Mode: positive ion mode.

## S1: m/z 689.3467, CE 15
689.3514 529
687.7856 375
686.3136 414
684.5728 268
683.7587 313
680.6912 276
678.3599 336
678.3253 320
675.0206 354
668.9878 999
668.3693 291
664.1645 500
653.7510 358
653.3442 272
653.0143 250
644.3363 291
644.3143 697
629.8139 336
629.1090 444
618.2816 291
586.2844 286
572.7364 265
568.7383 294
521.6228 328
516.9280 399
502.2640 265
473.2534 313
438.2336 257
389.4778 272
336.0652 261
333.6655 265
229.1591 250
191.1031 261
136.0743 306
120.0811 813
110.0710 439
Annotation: By mass alone: 120.0811 C8H10N+, 110.0710 C5H8N3+. Commonly read as 120.0811 (phenylalanine immonium), 110.0710 (histidine immonium), though other structures fit. The spectrum may be mixed. Observed at 439 s.

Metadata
MS platform: Waters SYNAPT G2-S
